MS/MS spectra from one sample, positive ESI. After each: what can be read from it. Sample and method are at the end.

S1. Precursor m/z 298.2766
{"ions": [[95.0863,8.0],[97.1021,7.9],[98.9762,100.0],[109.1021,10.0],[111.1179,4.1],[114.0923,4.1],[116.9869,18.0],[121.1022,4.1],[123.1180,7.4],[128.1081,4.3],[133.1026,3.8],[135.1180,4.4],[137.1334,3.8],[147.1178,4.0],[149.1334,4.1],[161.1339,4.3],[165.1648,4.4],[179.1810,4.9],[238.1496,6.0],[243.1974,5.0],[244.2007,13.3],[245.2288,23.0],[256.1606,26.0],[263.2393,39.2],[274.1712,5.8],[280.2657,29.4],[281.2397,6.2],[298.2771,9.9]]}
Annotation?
Precursor loses H2O to 280.2657, H2O + NH3 to 263.2393. Ion formula probably C18H36NO2+. tR 12.7 min.

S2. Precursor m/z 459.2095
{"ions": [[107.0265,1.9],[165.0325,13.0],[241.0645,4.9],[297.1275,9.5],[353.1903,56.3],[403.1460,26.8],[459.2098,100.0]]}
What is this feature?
Precursor loses C4H8 to 403.1460. Ranked ion formulas (unconfirmed): C22H37O6P2+, score 0.33. tR 12.7 min.

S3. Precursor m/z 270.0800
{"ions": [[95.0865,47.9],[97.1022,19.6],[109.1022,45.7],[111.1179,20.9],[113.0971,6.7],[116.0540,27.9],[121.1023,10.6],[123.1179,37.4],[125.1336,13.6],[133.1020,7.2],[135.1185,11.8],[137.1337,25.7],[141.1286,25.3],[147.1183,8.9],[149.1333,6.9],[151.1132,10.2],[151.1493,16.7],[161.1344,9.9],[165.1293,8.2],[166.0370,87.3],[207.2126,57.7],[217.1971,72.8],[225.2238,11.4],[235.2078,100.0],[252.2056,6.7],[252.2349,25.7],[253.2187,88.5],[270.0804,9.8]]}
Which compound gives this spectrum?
Small ions: 123.1179 C9H15+, 109.1022 C8H13+, 95.0865 C7H11+. tR 12.7 min.

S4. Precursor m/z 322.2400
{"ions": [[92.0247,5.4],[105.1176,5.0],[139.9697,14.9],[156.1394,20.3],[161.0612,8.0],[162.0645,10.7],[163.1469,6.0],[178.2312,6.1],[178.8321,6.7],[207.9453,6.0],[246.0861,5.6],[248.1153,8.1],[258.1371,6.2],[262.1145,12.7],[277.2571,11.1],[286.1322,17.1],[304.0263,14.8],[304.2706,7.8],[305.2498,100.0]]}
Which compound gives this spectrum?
Ion formula probably C19H32NO3+. This scan alone may not settle the call. tR 12.8 min.

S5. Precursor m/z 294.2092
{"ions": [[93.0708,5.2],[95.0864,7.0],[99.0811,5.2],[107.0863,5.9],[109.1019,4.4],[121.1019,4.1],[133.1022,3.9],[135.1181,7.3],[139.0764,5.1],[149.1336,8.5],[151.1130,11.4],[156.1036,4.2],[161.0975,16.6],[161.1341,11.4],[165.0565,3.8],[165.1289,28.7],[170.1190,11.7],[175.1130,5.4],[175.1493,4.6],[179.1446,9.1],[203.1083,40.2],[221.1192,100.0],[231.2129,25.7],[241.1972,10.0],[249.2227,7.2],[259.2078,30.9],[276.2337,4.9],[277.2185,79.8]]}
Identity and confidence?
Ion formula probably C17H28NO3+. This scan alone may not settle the call. Estimated probability 0.78. tR 12.9 min.

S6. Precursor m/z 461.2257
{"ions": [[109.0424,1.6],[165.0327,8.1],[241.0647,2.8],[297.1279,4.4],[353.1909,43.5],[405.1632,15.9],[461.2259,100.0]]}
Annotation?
Precursor loses C4H8 to 405.1632. Ranked ion formulas (unconfirmed): C22H39O6P2+, score 0.43. tR 12.9 min.

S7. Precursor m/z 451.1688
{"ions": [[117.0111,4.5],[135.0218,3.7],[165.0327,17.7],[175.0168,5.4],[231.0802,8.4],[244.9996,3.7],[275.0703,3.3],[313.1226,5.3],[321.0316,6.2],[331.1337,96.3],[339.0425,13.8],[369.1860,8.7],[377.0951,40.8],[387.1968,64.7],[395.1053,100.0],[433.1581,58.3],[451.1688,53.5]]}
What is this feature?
Precursor loses H2O to 433.1581, C4H8 to 395.1053. Ranked ion formulas (unconfirmed): C19H33O8P2+, score 0.63. If right, neutral C19H32O8P2, [M+H]+. tR 13.2 min.

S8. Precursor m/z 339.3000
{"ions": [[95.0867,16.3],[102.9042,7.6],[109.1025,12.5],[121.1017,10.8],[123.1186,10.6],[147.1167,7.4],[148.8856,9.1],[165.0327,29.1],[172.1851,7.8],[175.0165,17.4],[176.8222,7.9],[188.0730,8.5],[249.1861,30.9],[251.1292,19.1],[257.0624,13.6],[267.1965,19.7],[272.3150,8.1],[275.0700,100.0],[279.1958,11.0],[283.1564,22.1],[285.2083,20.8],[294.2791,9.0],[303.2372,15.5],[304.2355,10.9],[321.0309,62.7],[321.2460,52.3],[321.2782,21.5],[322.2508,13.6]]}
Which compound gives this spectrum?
Small ions: 121.1017 C9H13+, 109.1025 C8H13+, 95.0867 C7H11+. tR 13.2 min.

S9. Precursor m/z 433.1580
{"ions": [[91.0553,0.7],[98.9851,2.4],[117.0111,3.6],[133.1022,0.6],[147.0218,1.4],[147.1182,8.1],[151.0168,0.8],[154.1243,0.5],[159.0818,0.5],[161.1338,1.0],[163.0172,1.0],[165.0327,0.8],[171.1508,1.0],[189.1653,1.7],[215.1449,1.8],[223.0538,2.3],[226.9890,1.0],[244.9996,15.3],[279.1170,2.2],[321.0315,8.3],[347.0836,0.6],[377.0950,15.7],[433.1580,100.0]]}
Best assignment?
Precursor loses C4H8 to 377.0950. Small ions: 171.1508 C9H19N2O+, 161.1338 C12H17+, 147.1182 C11H15+. Ranked ion formulas (unconfirmed): C24H27NaO4P+, score 0.13. tR 13.2 min.

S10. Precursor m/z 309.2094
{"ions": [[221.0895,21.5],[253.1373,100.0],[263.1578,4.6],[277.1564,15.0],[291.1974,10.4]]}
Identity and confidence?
Precursor loses H2O to 291.1974. Ion formula probably C18H29O4+. This scan alone may not settle the call. Some main peaks are unassigned, so the spectrum may be mixed. tR 13.4 min.

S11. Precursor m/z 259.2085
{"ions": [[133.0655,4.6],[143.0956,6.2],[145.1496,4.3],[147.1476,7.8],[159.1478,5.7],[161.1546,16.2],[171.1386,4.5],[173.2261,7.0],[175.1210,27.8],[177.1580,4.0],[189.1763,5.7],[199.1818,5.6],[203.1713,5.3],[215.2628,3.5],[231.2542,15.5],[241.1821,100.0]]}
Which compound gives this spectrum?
Ion formula probably C18H27O+. This scan alone may not settle the call. Some main peaks are unassigned, so the spectrum may be mixed. tR 13.4 min.

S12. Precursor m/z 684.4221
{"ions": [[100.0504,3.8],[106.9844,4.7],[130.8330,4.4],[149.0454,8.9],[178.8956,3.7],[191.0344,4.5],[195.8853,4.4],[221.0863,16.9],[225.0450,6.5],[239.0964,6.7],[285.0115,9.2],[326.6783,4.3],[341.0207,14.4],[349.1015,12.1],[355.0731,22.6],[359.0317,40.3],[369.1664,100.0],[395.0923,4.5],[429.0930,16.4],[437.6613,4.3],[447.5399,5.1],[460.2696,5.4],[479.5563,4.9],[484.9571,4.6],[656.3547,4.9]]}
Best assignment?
Ion formula probably C32H62NO14+. This spectrum alone may not be enough to confirm it. tR 13.8 min.

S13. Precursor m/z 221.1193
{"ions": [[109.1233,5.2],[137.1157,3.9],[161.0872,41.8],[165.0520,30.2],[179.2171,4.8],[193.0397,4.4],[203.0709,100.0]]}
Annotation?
The ion is C13H17O3+. Another ion of the same compound would help confirm this. Some main peaks are unassigned, so the spectrum may be mixed. tR 14.2 min.

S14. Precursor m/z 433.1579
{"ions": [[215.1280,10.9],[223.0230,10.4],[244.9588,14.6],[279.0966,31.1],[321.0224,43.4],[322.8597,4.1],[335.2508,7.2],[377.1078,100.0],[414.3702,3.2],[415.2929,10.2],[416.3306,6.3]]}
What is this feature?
Ranked ion formulas (unconfirmed): C20H25N4O5S+, score 0.16. tR 14.3 min.

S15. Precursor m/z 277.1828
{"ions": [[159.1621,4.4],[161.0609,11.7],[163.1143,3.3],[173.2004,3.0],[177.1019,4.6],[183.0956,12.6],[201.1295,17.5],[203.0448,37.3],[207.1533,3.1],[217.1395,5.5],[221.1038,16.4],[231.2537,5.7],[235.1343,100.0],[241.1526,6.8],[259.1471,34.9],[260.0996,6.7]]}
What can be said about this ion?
Precursor loses C3H6 to 235.1343. Ion formula probably C17H25O3+. Estimated probability 0.61. tR 14.4 min.

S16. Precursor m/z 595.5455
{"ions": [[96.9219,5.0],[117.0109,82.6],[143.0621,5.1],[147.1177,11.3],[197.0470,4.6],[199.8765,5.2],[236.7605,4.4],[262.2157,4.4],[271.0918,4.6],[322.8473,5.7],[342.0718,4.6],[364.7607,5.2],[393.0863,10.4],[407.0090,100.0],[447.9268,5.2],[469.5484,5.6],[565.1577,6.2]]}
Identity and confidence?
Small ions: 147.1177 C11H15+, 143.0621 C9H7N2+. tR 14.9 min.

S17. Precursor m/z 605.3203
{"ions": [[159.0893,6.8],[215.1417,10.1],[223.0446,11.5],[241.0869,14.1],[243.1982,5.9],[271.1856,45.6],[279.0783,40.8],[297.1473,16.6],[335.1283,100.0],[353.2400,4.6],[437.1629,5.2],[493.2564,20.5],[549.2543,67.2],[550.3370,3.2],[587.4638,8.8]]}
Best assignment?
The ion is C33H51O6P2+. This scan alone may not settle the call. tR 15.3 min.

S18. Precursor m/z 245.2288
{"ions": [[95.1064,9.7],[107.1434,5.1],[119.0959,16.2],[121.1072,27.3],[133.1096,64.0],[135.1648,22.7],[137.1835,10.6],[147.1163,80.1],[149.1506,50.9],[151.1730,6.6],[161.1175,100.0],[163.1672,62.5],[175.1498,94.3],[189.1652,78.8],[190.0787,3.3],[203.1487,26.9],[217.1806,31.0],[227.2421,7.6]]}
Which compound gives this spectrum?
Precursor loses C4H8 to 189.1652. Ion formula probably C18H29+. This scan alone may not settle the call. Some main peaks are unassigned, so the spectrum may be mixed. tR 15.3 min.

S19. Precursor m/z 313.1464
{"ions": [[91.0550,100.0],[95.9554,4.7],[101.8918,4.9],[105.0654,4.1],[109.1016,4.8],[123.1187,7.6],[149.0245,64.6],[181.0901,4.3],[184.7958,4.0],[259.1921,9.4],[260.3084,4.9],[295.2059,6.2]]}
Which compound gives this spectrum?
Tentatively Benzyl butyl phthalate, CCCCOC(=O)c1ccccc1C(=O)OCc1ccccc1 or a related isomer (C19H20O4, [M+H]+). Class: Benzene and substituted derivatives. This scan alone may not settle the call. Estimated probability 0.61. tR 15.4 min.
Candidates for C19H20O4 [M+H]+, with the chance of each: Benzyl butyl phthalate, CCCCOC(=O)c1ccccc1C(=O)OCc1ccccc1 (0.61); other (0.39)

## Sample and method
Species: Mus musculus
Instrument: LTQ Orbitrap Velos
Preparation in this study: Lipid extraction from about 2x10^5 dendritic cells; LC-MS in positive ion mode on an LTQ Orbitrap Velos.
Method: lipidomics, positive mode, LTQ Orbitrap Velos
Time: 0 h
Material: dendritic cells
Treatment: untreated
Project: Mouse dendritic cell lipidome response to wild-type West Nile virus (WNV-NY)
Tags: omics, proteomics, West Nile virus
